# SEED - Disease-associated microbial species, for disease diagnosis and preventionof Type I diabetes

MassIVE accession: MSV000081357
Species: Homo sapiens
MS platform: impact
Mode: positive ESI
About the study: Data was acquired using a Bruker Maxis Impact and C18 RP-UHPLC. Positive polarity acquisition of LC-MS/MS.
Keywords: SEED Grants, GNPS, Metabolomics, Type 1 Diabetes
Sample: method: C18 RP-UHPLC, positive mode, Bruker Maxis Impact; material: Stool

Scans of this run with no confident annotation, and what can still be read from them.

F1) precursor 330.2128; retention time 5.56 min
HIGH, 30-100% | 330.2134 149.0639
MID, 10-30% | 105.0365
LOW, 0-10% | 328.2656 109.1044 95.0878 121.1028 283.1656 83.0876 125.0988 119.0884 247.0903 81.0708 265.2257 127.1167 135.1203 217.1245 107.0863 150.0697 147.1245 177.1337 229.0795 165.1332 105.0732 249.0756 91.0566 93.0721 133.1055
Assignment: Small ions: 121.1028 C9H13+, 81.0708 C6H9+. No formula scored well. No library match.

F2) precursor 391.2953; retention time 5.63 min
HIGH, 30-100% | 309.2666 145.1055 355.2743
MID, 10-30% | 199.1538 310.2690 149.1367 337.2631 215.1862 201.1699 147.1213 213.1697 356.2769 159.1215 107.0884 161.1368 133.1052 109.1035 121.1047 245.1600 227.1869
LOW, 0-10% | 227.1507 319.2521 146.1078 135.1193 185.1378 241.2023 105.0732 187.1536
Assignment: Mass differences fit 2 H2O to 355.2743, 3 H2O to 337.2631. No formula scored well. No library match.

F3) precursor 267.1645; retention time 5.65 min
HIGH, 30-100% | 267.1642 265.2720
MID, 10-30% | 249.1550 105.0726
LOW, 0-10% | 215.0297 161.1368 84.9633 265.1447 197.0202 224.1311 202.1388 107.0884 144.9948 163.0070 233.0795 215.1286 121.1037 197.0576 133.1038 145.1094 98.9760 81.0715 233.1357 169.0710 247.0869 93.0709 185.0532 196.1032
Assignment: Mass differences fit H2O to 249.1550. Small ions: 93.0709 C7H9+, 81.0715 C6H9+. No formula scored well. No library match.

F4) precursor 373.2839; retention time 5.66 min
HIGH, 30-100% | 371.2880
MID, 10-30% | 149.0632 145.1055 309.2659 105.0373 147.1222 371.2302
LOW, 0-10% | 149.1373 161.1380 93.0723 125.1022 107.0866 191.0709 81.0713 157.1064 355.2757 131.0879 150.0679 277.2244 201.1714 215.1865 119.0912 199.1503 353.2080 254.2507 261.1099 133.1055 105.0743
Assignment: Mass differences fit CH2O2 + H2O to 309.2659. Small ions: 107.0866 C8H11+, 81.0713 C6H9+. No formula scored well. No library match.

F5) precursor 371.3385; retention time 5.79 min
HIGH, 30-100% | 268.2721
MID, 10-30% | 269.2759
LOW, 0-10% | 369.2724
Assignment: Candidate ion formulas, none certain: C20H43N4O2+ (score 0.13, explains 52%). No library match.

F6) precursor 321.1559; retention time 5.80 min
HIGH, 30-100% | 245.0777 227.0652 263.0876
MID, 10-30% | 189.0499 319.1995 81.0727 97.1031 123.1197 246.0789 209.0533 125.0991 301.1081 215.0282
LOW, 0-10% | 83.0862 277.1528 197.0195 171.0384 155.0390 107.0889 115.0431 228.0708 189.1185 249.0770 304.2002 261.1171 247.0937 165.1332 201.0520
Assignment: Small ions: 171.0384 C6H7N2O4+, 97.1031 C7H13+, 83.0862 C6H11+. No formula scored well. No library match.

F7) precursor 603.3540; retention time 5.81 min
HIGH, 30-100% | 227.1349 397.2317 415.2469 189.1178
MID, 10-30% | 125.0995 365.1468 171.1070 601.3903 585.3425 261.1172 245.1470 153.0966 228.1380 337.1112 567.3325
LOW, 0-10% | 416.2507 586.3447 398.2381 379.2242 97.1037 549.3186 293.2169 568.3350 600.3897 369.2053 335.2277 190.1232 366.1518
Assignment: Mass differences fit H2O to 585.3425, 2 H2O to 567.3325. No formula scored well. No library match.

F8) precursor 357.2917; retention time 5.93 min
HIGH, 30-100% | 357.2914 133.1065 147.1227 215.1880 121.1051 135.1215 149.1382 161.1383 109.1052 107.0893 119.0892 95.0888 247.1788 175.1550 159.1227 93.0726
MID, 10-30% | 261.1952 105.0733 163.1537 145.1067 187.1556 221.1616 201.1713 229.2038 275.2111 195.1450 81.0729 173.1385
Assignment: Small ions: 163.1537 C6H19N4O+, 149.1382 C5H17N4O+. No formula scored well. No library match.

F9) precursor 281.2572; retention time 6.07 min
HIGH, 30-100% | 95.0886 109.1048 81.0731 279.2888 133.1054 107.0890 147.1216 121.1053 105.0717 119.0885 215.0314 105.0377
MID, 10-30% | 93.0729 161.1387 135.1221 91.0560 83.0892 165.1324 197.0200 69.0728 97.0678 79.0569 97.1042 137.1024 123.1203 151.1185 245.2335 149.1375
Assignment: No formula scored well. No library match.

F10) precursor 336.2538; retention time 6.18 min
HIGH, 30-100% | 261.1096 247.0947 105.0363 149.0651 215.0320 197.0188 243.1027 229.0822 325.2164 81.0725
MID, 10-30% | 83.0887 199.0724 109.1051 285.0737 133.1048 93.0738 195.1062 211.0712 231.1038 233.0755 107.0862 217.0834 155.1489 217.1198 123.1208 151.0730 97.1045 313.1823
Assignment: Tentative composition C20H34NO3+. Much of the strong signal is not assigned to this ion.

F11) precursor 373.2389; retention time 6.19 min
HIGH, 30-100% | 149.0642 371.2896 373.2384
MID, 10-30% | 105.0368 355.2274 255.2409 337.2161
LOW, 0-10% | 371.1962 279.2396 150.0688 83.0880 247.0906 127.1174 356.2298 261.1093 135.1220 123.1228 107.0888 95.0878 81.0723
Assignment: Tentative composition C21H34NaO4+. Another ion of the same compound would help confirm this. Much of the strong signal is not assigned to this ion.

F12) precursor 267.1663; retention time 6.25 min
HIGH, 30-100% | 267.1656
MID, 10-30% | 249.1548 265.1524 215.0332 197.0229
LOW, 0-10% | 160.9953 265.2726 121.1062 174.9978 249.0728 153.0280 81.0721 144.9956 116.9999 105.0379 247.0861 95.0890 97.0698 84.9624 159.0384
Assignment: Mass differences fit H2O to 249.1548, C6H10O4 to 121.1062. No formula scored well. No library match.

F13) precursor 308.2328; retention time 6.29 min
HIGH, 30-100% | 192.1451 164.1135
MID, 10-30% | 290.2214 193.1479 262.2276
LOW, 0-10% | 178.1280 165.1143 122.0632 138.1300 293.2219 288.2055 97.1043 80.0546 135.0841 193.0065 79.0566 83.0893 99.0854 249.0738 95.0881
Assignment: Mass differences fit H2O to 290.2214, CH2O2 to 262.2276. No formula scored well. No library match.

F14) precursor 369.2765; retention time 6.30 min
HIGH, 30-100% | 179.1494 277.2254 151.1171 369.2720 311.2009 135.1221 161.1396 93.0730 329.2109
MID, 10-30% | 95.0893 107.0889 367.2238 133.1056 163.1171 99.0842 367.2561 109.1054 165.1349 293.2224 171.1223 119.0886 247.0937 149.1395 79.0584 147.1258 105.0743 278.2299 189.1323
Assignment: Small ions: 161.1396 C6H17N4O+, 149.1395 C5H17N4O+, 147.1258 C5H15N4O+. No formula scored well. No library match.

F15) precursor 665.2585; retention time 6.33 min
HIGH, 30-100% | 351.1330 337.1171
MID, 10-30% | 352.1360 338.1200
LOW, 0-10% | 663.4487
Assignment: Candidate ion formulas, none certain: C36H41O12+ (score 0.15, explains 91%). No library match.

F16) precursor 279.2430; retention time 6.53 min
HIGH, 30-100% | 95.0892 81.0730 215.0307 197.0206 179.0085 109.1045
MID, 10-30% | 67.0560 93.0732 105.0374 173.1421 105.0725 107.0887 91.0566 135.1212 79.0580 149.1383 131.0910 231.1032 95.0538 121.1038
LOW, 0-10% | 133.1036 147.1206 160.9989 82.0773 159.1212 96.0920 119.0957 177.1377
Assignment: Small ions: 67.0560 C5H7+. No formula scored well. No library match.

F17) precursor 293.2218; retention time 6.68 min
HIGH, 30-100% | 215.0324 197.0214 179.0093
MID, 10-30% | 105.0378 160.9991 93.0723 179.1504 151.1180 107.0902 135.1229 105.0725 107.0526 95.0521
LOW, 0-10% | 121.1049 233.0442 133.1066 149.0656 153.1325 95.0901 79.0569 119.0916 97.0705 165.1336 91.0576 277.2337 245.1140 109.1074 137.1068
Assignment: No formula scored well. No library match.

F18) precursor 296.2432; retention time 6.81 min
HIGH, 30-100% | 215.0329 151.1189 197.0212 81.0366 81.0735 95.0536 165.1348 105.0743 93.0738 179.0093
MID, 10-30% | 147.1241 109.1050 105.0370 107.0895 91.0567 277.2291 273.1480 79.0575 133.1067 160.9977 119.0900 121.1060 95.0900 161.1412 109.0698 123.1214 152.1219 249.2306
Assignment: Small ions: 161.1412 C6H17N4O+, 147.1241 C5H15N4O+. No formula scored well. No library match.

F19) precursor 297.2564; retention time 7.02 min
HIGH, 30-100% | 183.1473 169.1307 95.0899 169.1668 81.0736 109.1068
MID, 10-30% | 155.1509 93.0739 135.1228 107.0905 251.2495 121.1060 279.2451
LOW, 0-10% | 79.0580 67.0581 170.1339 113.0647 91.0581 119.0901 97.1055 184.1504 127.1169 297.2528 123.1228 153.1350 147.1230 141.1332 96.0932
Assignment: Mass differences fit H2O to 279.2451, CH2O2 to 251.2495. No formula scored well. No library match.
